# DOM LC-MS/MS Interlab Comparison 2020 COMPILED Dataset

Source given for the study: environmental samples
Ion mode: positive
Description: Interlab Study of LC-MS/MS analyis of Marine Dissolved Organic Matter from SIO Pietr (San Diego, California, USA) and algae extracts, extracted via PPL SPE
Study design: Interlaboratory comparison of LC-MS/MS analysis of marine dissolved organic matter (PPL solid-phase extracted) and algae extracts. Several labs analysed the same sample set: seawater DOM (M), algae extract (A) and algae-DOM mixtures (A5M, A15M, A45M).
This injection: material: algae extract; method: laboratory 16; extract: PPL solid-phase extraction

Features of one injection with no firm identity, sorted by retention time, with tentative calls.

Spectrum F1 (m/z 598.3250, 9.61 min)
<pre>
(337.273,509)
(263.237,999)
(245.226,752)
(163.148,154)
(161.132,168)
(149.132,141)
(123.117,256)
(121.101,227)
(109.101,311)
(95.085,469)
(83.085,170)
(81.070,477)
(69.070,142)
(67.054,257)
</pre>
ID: A weak lead: SQMG 18:2, C27H48O11S, [M+NH4]+. Estimated probability 0.57.
Peaks:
- 337.273: C21H37O3+
- 263.237: C18H31O+
- 245.226: C18H29+
- 163.148: C12H19+
- 161.132: C12H17+
- 149.132: C11H17+
- 123.117: C9H15+
- 121.101: C9H13+
- 109.101: C8H13+
- 95.085: C7H11+
- 83.085: C6H11+
- 81.070: C6H9+
- 69.070: C5H9+
- 67.054: C5H7+

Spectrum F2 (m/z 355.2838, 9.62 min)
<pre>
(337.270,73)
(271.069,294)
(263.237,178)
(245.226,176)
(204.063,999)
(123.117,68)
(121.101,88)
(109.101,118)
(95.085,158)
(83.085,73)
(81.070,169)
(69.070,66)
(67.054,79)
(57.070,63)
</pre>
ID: C21H39O4+; most likely C21H38O4 as [M+H]+. No structure assigned. Much of the strong signal is not assigned to this ion.

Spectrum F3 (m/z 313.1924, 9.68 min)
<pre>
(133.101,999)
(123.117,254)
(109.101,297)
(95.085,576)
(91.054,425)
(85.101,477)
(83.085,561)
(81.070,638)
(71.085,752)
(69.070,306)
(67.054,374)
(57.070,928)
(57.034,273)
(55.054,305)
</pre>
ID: By mass alone: 133.101 C10H13+, 123.117 C9H15+, 109.101 C8H13+, 95.085 C7H11+, 91.054 C7H7+, 85.101 C6H13+, 83.085 C6H11+, 81.070 C6H9+, 71.085 C5H11+, 69.070 C5H9+, 67.054 C5H7+, 57.070 C4H9+, 57.034 C3H5O+, 55.054 C4H7+. Commonly read as 91.054 (benzyl or tropylium), though other structures fit. Candidate ion formulas, none certain: C17H30O3P+ (score 0.34, explains 96%).
